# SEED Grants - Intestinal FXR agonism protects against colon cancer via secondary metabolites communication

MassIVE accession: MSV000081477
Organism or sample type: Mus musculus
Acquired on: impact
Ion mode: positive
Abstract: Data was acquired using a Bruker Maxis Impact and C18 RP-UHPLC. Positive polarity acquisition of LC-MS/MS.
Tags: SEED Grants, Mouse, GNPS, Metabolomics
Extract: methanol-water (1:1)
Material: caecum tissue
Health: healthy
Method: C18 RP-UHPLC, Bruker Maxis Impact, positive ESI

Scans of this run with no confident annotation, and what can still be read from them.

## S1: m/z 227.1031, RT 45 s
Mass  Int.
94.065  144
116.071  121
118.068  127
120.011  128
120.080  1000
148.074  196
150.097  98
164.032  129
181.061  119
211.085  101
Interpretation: The ion is C10H15N2O4+. A better scan would help confirm this.

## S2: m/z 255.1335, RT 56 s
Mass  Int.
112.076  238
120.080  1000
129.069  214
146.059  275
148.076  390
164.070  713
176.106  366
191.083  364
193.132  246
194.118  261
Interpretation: Best ion formula, uncertain: C12H19N2O4+.
Peaks:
- m/z 112.076 C6H10NO+
- m/z 120.080 C8H10N+
- m/z 129.069 C10H9+
- m/z 146.059 C9H8NO+
- m/z 148.076 C9H10NO+
- m/z 164.070 C9H10NO2+ (C3H9NO2 lost)
- m/z 176.106 C11H14NO+ (CH5NO3 lost)
- m/z 194.118 C11H16NO2+ (CH3NO2 lost)

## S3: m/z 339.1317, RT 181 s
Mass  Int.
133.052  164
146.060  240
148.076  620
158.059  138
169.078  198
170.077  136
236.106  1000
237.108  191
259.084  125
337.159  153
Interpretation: Best ion formula, uncertain: C17H20N2NaO4+. This ion alone may not settle the call.

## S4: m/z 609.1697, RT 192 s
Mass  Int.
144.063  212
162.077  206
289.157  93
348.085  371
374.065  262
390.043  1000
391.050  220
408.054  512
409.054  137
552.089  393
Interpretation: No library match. Formula: undetermined. By mass alone: 162.077 C7H8N5+.

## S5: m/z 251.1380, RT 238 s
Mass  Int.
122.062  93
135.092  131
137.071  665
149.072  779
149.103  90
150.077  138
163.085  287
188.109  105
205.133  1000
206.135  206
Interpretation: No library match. Formula: undetermined. Losses from the precursor: CH2O2 to 205.133. By mass alone: 137.071 C7H9N2O+, 135.092 C8H11N2+.

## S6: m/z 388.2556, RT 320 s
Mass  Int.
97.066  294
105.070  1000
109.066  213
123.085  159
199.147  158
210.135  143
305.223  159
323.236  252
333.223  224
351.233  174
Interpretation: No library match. Formula: undetermined. By mass alone: 105.070 C8H9+.
